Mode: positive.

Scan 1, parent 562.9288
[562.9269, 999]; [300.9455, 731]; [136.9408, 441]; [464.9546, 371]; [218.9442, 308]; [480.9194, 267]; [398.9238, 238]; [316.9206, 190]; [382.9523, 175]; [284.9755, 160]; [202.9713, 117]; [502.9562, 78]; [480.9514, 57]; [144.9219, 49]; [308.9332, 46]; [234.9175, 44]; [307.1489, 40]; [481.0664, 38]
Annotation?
Likely inorganic or metal-containing ion. Estimated probability 0.80. tR 27 s.

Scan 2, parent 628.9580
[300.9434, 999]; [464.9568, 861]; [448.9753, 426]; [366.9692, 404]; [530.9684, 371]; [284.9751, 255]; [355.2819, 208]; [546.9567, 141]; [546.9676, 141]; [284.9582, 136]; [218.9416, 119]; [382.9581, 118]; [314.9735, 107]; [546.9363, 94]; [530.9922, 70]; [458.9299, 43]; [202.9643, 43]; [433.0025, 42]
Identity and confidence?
Likely inorganic or metal-containing ion. This scan alone may not settle the call. Estimated probability 0.78. tR 27 s.

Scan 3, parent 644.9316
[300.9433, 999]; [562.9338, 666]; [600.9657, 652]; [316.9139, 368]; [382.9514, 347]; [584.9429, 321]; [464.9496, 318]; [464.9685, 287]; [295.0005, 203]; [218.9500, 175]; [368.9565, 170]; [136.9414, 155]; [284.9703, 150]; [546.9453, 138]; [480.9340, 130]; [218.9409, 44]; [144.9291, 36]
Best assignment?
Likely inorganic or metal-containing ion. This scan alone may not settle the call. Estimated probability 0.78. tR 27 s.

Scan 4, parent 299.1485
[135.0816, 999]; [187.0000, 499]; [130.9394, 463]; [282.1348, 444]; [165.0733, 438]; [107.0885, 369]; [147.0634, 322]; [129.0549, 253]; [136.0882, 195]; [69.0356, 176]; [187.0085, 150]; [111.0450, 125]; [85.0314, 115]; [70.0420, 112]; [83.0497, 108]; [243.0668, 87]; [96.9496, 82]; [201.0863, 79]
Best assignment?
Composition C15H23O6+; not identified further. This scan alone may not settle the call. tR 28 s.

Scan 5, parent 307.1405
[307.1399, 999] "precursor"; [160.0393, 224] "C9H6NO2+"; [265.0272, 48]; [105.0325, 30] "C7H5O+"; [136.9372, 30]; [133.0254, 27] "C6H6NaO2+"; [160.8990, 27]; [194.1356, 18]; [88.1140, 16]; [59.0662, 7]; [162.9005, 5]
What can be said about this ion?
[M+Na]+ of C17H20N2O2; best candidate, uncertain: tropicamide, CCN(Cc1ccncc1)C(=O)C(CO)c1ccccc1. This ion alone may not settle the call. Estimated probability 0.70. tR 28 s.

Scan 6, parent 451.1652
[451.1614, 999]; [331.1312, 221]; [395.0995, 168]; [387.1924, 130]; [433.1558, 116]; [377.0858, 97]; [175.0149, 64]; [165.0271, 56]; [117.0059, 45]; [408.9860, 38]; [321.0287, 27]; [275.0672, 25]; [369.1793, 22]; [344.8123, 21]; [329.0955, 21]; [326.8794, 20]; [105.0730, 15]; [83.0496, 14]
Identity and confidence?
Precursor loses H2O to 433.1558. Fragments with one fitting formula: 83.0496 C5H7O+. tR 29 s.

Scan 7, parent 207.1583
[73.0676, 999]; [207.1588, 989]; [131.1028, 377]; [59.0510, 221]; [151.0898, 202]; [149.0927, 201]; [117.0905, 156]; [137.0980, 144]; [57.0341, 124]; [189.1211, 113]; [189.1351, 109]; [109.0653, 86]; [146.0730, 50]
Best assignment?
Best ion formula, uncertain: C10H23O4+. This scan alone may not settle the call. tR 30 s.

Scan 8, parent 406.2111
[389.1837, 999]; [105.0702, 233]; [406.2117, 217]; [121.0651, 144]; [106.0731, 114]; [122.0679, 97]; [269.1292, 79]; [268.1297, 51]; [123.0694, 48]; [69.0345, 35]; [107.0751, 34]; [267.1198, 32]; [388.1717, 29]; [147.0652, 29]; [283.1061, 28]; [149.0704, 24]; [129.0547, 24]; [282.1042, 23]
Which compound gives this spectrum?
Precursor loses NH3 to 389.1837. Fragments with one fitting formula: 121.0651 C8H9O+, 105.0702 C8H9+. tR 33 s.

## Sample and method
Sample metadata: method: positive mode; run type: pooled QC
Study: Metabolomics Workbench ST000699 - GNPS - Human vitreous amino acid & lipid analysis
Tags: Metabolomics Workbench, ST000699, MS analysis
